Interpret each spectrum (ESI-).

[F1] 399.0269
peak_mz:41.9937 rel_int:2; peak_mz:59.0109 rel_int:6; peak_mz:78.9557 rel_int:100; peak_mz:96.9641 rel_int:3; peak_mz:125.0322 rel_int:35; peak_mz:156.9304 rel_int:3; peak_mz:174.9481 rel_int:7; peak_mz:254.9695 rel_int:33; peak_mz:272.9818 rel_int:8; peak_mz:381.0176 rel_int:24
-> No confident match or formula.

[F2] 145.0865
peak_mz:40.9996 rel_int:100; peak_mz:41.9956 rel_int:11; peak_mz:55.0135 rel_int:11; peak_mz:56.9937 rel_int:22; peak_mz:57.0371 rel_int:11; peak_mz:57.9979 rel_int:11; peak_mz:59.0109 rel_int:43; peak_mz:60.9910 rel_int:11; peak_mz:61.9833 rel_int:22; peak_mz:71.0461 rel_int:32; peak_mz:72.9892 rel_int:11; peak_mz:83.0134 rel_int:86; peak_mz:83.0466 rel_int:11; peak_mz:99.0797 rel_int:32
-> Best ion formula, uncertain: C7H13O3-. Much of the strong signal is not assigned to this ion.

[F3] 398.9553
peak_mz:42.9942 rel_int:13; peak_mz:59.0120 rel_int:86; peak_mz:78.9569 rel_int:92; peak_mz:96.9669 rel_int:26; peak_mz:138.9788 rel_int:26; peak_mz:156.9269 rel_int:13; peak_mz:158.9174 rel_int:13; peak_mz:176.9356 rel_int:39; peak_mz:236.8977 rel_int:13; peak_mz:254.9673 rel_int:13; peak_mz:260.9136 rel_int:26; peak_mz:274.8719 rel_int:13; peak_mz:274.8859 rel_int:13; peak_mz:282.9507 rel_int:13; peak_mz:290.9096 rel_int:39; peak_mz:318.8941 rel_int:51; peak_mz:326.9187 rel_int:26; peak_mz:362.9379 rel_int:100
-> Precursor loses C6H10O5 to 236.8977. Fragments with one fitting formula: 59.0120 C2H3O2-.

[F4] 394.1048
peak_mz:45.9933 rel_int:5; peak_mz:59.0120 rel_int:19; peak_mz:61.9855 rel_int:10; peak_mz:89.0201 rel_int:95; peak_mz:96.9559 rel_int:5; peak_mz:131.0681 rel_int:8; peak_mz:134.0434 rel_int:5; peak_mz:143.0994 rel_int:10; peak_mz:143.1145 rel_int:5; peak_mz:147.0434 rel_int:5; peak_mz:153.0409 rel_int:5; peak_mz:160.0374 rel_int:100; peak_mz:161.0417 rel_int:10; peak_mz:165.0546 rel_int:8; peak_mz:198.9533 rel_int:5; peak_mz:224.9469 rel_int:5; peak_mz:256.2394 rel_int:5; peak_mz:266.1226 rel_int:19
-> Ranked ion formulas (unconfirmed): C15H19F3N3O4S- (71% of fragment height). Fragments with one fitting formula: 59.0120 C2H3O2-.

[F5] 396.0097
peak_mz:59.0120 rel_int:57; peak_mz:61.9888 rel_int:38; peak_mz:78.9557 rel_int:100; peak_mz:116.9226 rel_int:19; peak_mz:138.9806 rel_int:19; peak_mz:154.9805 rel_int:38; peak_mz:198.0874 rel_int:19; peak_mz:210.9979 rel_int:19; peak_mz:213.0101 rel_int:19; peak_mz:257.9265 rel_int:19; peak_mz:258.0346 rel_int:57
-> Ranked ion formulas (unconfirmed): C11H15N3O7PS2- (93% of fragment height). Fragments with one fitting formula: 59.0120 C2H3O2-.

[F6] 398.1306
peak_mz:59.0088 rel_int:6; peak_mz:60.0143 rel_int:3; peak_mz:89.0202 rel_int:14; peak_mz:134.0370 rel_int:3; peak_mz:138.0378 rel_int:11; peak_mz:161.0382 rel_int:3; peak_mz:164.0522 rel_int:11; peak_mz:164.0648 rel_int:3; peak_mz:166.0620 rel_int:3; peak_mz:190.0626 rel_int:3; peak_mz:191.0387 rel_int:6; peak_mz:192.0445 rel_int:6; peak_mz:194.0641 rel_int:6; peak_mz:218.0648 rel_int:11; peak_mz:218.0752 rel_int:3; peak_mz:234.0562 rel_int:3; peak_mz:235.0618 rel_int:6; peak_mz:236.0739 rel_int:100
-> Ranked ion formulas (unconfirmed): C15H28NO7S2- (81% of fragment height). Precursor loses C6H10O5 to 236.0739, C6H12O6 to 218.0648.

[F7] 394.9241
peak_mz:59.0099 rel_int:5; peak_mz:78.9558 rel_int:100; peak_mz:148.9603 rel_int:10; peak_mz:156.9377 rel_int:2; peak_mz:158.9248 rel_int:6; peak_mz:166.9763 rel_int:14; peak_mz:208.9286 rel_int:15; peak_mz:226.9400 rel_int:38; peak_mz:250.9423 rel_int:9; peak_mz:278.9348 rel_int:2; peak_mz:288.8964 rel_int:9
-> Likely inorganic or metal-containing ion.

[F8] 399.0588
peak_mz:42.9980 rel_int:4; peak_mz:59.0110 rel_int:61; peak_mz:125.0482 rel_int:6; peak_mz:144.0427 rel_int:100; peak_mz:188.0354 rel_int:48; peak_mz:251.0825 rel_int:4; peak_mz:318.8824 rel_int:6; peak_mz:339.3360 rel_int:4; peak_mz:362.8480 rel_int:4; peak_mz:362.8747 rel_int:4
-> Ranked ion formulas (unconfirmed): C18H15N4O3S2- (68% of fragment height).
